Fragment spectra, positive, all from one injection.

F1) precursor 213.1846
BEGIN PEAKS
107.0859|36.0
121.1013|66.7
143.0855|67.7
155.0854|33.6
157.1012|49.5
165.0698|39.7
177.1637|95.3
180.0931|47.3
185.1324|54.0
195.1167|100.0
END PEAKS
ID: Best ion formula, uncertain: C13H25O2+. Some main peaks are unassigned, so the spectrum may be mixed. Collision energy 27.5.

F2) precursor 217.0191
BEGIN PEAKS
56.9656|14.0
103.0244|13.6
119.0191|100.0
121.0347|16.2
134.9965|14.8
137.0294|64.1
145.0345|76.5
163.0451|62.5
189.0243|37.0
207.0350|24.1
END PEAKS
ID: Losses from the precursor: CO to 189.0243. Formula: undetermined. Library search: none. Collision energy 27.5.

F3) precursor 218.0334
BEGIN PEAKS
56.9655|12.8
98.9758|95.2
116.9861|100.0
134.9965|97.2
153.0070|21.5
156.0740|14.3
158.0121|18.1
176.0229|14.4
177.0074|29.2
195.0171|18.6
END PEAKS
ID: Reads as calcium adduct ion (CaC6H12NO5+). Collision energy 27.5.

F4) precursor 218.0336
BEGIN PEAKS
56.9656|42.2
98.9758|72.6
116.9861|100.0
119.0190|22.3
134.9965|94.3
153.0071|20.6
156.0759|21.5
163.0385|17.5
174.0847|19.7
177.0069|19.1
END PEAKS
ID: Reads as calcium adduct ion (CaC6H12NO5+). Collision energy 27.5.

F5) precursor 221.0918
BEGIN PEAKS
130.0652|45.8 = C9H8N+
132.0444|30.4 = C8H6NO+
134.0600|5.6 = C8H8NO+
157.0760|17.8 = C10H9N2+
158.0600|64.4 = C10H8NO+
162.0548|10.9 = C9H8NO2+
175.0865|100.0 = C10H11N2O+
186.0548|4.5 = C11H8NO2+
204.0655|21.7 = C11H10NO3+
221.0922|32.3 = C11H13N2O3+ precursor
END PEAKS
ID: [M+H]+ of C11H12N2O3; best candidate, uncertain: Oxindolylalanine, NC(CC1C(=O)Nc2ccccc21)C(=O)O. Collision energy 27.5.
Structure candidates for C11H12N2O3 [M+H]+, most likely first: Oxindolylalanine, NC(CC1C(=O)Nc2ccccc21)C(=O)O (62%); O=C(O)C1CC2c3ccccc3NOC2N1 (4%); 2-(3-amino-2-oxo-3,4-dihydro-1H-quinolin-4-yl)acetic acid, NC1C(=O)Nc2ccccc2C1CC(=O)O (4%); O=C(O)C1CC2(O)c3ccccc3NC2N1 (3%); other (27%)

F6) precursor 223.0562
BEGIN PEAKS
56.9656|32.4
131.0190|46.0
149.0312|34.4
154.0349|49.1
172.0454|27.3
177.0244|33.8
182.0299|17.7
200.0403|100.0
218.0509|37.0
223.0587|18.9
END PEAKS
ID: Formula: undetermined. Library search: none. Collision energy 27.5.

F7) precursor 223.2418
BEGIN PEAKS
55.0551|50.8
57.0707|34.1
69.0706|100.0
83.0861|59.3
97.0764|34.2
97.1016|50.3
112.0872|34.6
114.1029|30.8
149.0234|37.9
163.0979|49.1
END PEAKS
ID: Low-mass fragments fit 97.1016 C7H13+, 83.0861 C6H11+. Formula: undetermined. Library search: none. Collision energy 27.5.

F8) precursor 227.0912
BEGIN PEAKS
73.0291|33.1 = C3H5O2+
95.0496|24.0 = C6H7O+
100.1125|8.6
123.0442|10.5 = C7H7O2+
140.0467|48.9 = C7H8O3+•
155.0701|66.1 = C8H11O3+
167.0703|10.7 = C9H11O3+
181.0493|100.0 = C9H9O4+
209.0807|31.1 = C11H13O4+
227.0901|26.4 = C11H15O5+ precursor
END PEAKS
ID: [M+H]+ of C11H14O5; best candidate, uncertain: COc1cc(C(=O)CCO)cc(OC)c1O. Collision energy 27.5.
Structure candidates for C11H14O5 [M+H]+, most likely first: COc1cc(C(=O)CCO)cc(OC)c1O (66%); other (34%)
